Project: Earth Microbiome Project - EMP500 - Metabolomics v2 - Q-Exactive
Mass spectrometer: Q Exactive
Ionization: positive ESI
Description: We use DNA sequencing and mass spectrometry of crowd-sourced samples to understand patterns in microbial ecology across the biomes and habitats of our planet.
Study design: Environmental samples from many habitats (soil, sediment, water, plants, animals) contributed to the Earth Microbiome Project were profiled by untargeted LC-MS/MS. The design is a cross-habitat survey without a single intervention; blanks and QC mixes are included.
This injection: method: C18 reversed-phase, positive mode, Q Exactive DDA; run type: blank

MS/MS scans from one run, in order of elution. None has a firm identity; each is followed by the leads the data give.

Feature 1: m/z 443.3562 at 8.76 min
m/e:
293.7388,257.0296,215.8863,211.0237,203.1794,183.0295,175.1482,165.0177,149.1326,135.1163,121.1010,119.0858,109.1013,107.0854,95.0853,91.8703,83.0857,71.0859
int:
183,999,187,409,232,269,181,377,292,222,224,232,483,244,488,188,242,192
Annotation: Small ions: 165.0177 C8H5O4+, 149.1326 C11H17+, 135.1163 C10H15+, 121.1010 C9H13+, 119.0858 C9H11+, 109.1013 C8H13+, 107.0854 C8H11+, 95.0853 C7H11+, 83.0857 C6H11+, 71.0859 C5H11+. No formula scored well. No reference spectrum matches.

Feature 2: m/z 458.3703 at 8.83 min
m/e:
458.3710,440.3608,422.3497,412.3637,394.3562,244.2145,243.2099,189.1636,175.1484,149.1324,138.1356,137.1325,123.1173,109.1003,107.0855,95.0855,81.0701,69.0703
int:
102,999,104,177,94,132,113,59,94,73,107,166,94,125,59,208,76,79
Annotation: Best ion formula, uncertain: C30H49O3+. The selected precursor is its M+1 isotope peak.

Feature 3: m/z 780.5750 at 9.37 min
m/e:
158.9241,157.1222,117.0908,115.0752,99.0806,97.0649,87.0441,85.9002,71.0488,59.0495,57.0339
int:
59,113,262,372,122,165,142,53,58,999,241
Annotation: Small ions: 157.1222 C9H17O2+, 117.0908 C6H13O2+, 115.0752 C6H11O2+, 99.0806 C6H11O+, 97.0649 C6H9O+, 87.0441 C4H7O2+, 71.0488 C4H7O+, 59.0495 C3H7O+, 57.0339 C3H5O+. No formula scored well. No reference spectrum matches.

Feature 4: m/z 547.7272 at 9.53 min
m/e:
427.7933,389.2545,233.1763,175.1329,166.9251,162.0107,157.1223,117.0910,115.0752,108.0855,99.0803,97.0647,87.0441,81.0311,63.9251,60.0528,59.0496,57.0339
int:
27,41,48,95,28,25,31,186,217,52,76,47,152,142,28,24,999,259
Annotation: Small ions: 117.0910 C6H13O2+, 115.0752 C6H11O2+, 99.0803 C6H11O+, 87.0441 C4H7O2+, 59.0496 C3H7O+, 57.0339 C3H5O+. No formula scored well. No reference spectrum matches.

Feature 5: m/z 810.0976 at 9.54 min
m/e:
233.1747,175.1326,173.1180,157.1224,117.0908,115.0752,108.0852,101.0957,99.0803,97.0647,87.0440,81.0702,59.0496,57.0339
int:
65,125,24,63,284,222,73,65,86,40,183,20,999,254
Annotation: Small ions: 157.1224 C9H17O2+, 117.0908 C6H13O2+, 115.0752 C6H11O2+, 101.0957 C6H13O+, 99.0803 C6H11O+, 87.0440 C4H7O2+, 59.0496 C3H7O+, 57.0339 C3H5O+. No formula scored well. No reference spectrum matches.

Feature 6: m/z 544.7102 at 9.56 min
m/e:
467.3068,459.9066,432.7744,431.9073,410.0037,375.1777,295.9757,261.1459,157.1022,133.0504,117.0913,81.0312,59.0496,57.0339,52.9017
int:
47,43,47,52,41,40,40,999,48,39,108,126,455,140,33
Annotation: Small ions: 117.0913 C6H13O2+, 59.0496 C3H7O+, 57.0339 C3H5O+. No formula scored well. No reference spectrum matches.

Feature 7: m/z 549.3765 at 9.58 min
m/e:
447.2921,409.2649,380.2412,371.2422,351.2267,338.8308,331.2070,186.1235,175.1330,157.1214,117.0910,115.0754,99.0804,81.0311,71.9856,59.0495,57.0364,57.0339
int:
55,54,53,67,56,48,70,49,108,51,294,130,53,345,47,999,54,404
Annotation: Small ions: 117.0910 C6H13O2+, 115.0754 C6H11O2+, 99.0804 C6H11O+, 59.0495 C3H7O+, 57.0339 C3H5O+. No formula scored well. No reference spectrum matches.

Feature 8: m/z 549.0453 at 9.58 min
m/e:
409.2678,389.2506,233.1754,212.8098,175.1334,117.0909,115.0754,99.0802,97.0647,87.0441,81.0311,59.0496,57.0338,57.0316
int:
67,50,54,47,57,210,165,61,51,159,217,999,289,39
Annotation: Small ions: 117.0909 C6H13O2+, 115.0754 C6H11O2+, 99.0802 C6H11O+, 97.0647 C6H9O+, 87.0441 C4H7O2+, 59.0496 C3H7O+, 57.0338 C3H5O+. No formula scored well. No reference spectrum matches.

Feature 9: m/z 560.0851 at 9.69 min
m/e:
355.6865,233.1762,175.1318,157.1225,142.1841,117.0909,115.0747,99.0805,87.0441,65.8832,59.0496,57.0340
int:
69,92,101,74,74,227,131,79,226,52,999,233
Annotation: Small ions: 157.1225 C9H17O2+, 117.0909 C6H13O2+, 99.0805 C6H11O+, 87.0441 C4H7O2+, 59.0496 C3H7O+, 57.0340 C3H5O+. No formula scored well. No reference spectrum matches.

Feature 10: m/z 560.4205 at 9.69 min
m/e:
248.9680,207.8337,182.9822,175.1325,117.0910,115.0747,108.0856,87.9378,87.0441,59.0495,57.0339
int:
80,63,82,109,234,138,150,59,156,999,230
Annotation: Small ions: 117.0910 C6H13O2+, 87.0441 C4H7O2+, 59.0495 C3H7O+, 57.0339 C3H5O+. No formula scored well. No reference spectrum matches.

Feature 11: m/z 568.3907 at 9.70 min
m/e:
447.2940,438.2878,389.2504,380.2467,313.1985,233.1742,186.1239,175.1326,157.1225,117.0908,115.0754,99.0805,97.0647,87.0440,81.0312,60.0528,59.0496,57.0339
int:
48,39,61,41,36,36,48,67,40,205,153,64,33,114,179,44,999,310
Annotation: Small ions: 117.0908 C6H13O2+, 115.0754 C6H11O2+, 99.0805 C6H11O+, 87.0440 C4H7O2+, 59.0496 C3H7O+, 57.0339 C3H5O+. No formula scored well. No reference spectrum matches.

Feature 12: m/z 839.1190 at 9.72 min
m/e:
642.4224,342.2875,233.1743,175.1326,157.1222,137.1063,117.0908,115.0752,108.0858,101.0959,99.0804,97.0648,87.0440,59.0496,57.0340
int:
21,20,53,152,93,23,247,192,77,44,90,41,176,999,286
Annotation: Small ions: 157.1222 C9H17O2+, 117.0908 C6H13O2+, 115.0752 C6H11O2+, 99.0804 C6H11O+, 87.0440 C4H7O2+, 59.0496 C3H7O+, 57.0340 C3H5O+. No formula scored well. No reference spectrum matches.

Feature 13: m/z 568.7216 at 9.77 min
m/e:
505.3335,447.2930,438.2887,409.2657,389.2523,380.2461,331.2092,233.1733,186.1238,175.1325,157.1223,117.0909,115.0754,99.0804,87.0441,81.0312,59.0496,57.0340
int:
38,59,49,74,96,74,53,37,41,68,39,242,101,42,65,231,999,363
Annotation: Small ions: 117.0909 C6H13O2+, 115.0754 C6H11O2+, 87.0441 C4H7O2+, 59.0496 C3H7O+, 57.0340 C3H5O+. No formula scored well. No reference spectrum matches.

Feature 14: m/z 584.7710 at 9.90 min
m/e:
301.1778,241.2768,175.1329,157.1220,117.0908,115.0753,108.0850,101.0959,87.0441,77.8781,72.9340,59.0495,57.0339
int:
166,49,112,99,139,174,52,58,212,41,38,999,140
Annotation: Small ions: 157.1220 C9H17O2+, 117.0908 C6H13O2+, 115.0753 C6H11O2+, 101.0959 C6H13O+, 87.0441 C4H7O2+, 59.0495 C3H7O+, 57.0339 C3H5O+. No formula scored well. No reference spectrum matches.

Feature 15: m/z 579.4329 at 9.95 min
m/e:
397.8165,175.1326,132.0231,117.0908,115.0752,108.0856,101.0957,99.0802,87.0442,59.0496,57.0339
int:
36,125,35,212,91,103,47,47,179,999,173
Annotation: Small ions: 117.0908 C6H13O2+, 115.0752 C6H11O2+, 87.0442 C4H7O2+, 59.0496 C3H7O+, 57.0339 C3H5O+. No formula scored well. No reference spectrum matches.

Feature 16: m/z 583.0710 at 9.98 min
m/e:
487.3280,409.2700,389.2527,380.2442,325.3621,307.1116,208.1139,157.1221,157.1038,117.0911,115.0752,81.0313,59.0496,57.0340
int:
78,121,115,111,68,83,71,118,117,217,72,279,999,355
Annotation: Ranked ion formulas (unconfirmed): C27H19O15+, score 0.77. Top candidate: [M+H]+ of C27H18O15. If C27H19O15+: assigned ions: 59.0496 C3H7O+, 57.0340 C3H5O+. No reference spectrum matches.

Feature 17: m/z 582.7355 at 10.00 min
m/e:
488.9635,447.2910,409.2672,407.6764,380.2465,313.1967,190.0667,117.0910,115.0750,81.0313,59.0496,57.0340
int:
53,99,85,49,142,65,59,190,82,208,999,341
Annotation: Small ions: 117.0910 C6H13O2+, 115.0750 C6H11O2+, 59.0496 C3H7O+, 57.0340 C3H5O+. No formula scored well. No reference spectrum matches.

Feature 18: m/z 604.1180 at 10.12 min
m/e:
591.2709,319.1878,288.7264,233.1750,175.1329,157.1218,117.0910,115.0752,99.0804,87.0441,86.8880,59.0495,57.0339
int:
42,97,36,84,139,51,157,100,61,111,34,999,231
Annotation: Small ions: 157.1218 C9H17O2+, 117.0910 C6H13O2+, 115.0752 C6H11O2+, 99.0804 C6H11O+, 87.0441 C4H7O2+, 59.0495 C3H7O+, 57.0339 C3H5O+. Ranked ion formulas (unconfirmed): C25H28NNaO13P+, score 0.13. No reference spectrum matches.

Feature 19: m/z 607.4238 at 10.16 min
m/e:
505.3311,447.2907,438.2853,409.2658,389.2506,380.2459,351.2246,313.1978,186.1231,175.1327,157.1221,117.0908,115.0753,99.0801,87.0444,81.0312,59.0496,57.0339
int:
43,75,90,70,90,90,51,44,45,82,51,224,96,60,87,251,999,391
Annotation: Small ions: 157.1221 C9H17O2+, 117.0908 C6H13O2+, 115.0753 C6H11O2+, 99.0801 C6H11O+, 87.0444 C4H7O2+, 59.0496 C3H7O+, 57.0339 C3H5O+. No formula scored well. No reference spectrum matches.

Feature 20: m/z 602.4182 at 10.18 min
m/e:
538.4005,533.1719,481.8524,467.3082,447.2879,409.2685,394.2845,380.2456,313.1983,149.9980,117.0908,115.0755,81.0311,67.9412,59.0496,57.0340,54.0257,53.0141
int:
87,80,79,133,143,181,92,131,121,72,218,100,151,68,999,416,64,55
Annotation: Small ions: 117.0908 C6H13O2+, 115.0755 C6H11O2+, 59.0496 C3H7O+, 57.0340 C3H5O+. No formula scored well. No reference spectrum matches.

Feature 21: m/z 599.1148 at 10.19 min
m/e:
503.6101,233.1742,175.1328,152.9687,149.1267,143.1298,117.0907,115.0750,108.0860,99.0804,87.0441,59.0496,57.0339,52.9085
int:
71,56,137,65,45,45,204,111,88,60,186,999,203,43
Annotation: Small ions: 117.0907 C6H13O2+, 115.0750 C6H11O2+, 99.0804 C6H11O+, 87.0441 C4H7O2+, 59.0496 C3H7O+, 57.0339 C3H5O+. Ranked ion formulas (unconfirmed): C28H27N2O9S2+, score 0.15. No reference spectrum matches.

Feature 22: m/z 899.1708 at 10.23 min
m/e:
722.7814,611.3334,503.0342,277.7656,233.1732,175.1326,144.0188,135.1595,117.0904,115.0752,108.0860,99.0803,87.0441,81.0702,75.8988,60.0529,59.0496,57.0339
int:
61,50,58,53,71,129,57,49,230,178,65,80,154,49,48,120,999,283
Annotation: Small ions: 115.0752 C6H11O2+, 99.0803 C6H11O+, 87.0441 C4H7O2+, 59.0496 C3H7O+, 57.0339 C3H5O+. No formula scored well. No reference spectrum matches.

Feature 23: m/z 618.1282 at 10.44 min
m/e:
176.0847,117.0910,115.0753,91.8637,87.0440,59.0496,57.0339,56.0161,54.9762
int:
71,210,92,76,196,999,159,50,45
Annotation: Small ions: 117.0910 C6H13O2+, 115.0753 C6H11O2+, 87.0440 C4H7O2+, 59.0496 C3H7O+, 57.0339 C3H5O+. No formula scored well. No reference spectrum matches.

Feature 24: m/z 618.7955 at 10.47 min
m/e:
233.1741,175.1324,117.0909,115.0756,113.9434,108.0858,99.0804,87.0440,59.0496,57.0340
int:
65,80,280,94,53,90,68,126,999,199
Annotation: Small ions: 117.0909 C6H13O2+, 115.0756 C6H11O2+, 99.0804 C6H11O+, 87.0440 C4H7O2+, 59.0496 C3H7O+, 57.0340 C3H5O+. No formula scored well. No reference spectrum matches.

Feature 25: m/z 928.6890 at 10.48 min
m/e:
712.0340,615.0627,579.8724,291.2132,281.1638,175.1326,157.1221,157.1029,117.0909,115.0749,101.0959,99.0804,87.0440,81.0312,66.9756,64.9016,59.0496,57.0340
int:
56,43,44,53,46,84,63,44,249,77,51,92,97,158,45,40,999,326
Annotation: Small ions: 157.1221 C9H17O2+, 117.0909 C6H13O2+, 115.0749 C6H11O2+, 101.0959 C6H13O+, 99.0804 C6H11O+, 87.0440 C4H7O2+, 59.0496 C3H7O+, 57.0340 C3H5O+. No formula scored well. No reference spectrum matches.
